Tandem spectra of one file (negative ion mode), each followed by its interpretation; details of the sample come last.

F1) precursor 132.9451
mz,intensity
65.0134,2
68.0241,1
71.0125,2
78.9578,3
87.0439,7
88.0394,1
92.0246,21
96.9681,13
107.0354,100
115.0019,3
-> Losses from the precursor: HCl to 96.9681.

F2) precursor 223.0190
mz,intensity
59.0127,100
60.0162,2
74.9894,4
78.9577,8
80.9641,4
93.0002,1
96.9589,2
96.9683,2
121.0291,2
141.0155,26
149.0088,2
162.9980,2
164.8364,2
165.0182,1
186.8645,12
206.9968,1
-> Likely salt cluster ion: C6H9O6Na2-.

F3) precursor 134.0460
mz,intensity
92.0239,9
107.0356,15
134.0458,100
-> Best ion formula, uncertain: C4H8NO4-. This ion alone may not settle the call.

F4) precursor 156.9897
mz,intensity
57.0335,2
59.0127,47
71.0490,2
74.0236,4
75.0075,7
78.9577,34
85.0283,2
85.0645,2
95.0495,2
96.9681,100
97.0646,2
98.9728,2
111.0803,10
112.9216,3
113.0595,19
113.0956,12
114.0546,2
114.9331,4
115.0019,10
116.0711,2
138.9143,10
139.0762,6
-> Losses from the precursor: C2H4O2 to 96.9681, H3PO4 to 59.0127. Fragments with one fitting formula: 75.0075 C2H3O3-, 59.0127 C2H3O2-.

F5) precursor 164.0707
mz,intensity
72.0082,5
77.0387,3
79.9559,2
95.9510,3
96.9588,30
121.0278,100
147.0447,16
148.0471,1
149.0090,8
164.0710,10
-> [M-H]- of C9H11NO2; a weak lead is Phenylalanine, NC(Cc1ccccc1)C(=O)O or something close to it.
Possible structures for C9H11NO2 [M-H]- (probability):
Phenylalanine, NC(Cc1ccccc1)C(=O)O, p=0.17
not listed, p=0.83
Peaks:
164.0710 precursor
147.0447 C9H7O2-
121.0278 C7H5O2-
72.0082 C2H2NO2-

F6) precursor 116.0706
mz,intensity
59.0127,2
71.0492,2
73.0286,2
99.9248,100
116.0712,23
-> The ion is C5H10NO2-. Some main peaks are unassigned, so the spectrum may be mixed.

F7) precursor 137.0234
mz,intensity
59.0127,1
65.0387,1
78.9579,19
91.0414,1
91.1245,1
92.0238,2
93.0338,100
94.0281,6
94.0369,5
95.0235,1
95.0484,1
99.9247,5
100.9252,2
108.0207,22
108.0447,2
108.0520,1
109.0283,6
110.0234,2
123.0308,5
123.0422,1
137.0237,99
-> Losses from the precursor: CO2 to 93.0338. Ranked ion formulas (unconfirmed): C7H5O3- (score 0.96, explains 43%). If right, neutral C7H6O3, [M-H]-. Under C7H5O3-: peaks explained: 109.0283 C6H5O2-, 93.0338 C6H5O-. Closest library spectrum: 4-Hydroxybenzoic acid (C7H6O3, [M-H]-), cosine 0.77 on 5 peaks; too weak to name it.

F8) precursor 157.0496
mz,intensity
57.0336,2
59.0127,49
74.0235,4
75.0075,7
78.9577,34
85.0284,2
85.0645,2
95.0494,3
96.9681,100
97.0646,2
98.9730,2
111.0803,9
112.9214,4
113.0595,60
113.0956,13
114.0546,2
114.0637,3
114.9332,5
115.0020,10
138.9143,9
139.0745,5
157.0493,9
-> C7H9O4-; most likely C7H10O4 as [M-H]-. No structure assigned.

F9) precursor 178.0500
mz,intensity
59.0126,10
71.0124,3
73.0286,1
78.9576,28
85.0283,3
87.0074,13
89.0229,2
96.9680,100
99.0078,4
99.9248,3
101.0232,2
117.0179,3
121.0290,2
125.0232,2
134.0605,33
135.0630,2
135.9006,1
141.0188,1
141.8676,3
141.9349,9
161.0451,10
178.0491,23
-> C9H8NO3-; most likely C9H9NO3 as [M-H]-. No structure assigned. Some main peaks are unassigned, so the spectrum may be mixed.

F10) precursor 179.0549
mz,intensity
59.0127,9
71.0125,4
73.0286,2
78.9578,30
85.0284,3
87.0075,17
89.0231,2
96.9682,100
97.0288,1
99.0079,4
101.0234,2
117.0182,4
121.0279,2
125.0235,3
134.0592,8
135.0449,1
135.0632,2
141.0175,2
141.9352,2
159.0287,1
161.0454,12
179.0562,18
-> The ion is C6H11O6-. Some main peaks are unassigned, so the spectrum may be mixed.

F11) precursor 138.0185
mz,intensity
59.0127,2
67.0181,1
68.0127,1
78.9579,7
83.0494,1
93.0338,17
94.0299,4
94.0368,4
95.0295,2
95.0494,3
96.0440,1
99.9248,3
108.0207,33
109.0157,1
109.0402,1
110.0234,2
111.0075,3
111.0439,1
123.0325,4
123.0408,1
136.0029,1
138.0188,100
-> C6H4NO3-; most likely C6H5NO3 as [M-H]-. No structure assigned.

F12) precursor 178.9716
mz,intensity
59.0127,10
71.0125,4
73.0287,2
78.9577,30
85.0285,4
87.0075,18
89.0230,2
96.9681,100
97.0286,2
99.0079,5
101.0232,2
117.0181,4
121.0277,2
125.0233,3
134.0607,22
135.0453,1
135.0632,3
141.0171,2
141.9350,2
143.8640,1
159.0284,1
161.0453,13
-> Likely salt cluster ion: C2H5O6PNa-.

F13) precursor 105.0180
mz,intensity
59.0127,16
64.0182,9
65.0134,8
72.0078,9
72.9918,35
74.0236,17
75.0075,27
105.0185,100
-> Best ion formula, uncertain: C3H5O4-.
Peaks:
105.0185 precursor
75.0075 C2H3O3-
72.9918 C2HO3-
59.0127 C2H3O2-

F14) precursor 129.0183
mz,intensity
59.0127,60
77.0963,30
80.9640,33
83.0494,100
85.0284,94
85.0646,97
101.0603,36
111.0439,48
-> The ion is C5H5O4-.

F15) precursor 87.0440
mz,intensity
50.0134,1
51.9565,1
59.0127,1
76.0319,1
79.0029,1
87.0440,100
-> Best ion formula, uncertain: C4H7O2-. May be an in-source fragment.

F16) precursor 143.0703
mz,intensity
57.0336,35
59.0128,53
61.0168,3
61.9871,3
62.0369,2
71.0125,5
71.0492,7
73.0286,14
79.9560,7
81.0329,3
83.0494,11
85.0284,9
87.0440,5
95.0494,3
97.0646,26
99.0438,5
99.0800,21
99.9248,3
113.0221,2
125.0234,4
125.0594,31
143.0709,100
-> The ion is C7H11O3-. A better scan would help confirm this.
Peaks:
143.0709 precursor
125.0594 C7H9O2-
113.0221 C5H5O3-
99.0800 C6H11O-
99.0438 C5H7O2-
97.0646 C6H9O-
95.0494 C6H7O-
87.0440 C4H7O2-
85.0284 C4H5O2-
83.0494 C5H7O-
81.0329 C5H5O-
73.0286 C3H5O2-
71.0492 C4H7O-
71.0125 C3H3O2-
59.0128 C2H3O2-
57.0336 C3H5O-

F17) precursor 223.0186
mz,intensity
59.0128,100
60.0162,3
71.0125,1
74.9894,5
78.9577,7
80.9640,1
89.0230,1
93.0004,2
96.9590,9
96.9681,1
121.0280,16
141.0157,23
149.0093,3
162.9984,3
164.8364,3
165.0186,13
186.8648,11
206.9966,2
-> Likely salt cluster ion: C6H9O6Na2-.

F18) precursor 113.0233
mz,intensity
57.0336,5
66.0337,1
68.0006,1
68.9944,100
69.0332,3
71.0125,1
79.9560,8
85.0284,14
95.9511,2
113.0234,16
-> C5H5O3-; most likely C5H6O3 as [M-H]-. No structure assigned.

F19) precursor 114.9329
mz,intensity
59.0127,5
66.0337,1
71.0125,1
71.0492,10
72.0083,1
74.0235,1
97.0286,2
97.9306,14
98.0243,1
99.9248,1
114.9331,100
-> Unassigned.

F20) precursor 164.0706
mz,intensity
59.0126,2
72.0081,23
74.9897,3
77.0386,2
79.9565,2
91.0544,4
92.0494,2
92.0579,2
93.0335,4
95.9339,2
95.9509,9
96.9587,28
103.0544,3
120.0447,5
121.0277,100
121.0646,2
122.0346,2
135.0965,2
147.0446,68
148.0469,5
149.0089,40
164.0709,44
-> [M-H]- of C9H11NO2; a weak lead is Phenylalanine, NC(Cc1ccccc1)C(=O)O or something close to it.
Possible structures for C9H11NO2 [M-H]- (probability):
Phenylalanine, NC(Cc1ccccc1)C(=O)O, p=0.18
not listed, p=0.82
Peaks:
164.0709 precursor
147.0446 C9H7O2-
121.0277 C7H5O2-
120.0447 C7H6NO-
72.0081 C2H2NO2-

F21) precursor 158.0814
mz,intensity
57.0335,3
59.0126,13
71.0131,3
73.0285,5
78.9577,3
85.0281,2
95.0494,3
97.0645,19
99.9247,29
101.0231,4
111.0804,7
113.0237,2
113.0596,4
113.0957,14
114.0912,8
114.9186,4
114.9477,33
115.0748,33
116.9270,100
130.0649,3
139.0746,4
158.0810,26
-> C7H12NO3-; most likely C7H13NO3 as [M-H]-. No structure assigned.

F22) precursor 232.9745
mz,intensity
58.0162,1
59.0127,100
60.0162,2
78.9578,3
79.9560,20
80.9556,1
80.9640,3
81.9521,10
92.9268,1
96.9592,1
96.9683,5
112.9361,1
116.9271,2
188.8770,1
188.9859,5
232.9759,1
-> Fragments with one fitting formula: 59.0127 C2H3O2-. Ranked ion formulas (unconfirmed): C7H5O7S- (score 0.61, explains 50%). If right, neutral C7H6O7S, [M-H]-.

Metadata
Study organism: Rattus norvegicus
Acquired on: Thermo Q Exactive HF-X Orbitrap
This injection: method: negative ion mode, reversed phase HSS T3; material: Rat H9C2 cell line; chromatography: Reversed phase; ACQUITY UPLC HSS T3 (100 x 2.1mm,1.8um)
Dataset: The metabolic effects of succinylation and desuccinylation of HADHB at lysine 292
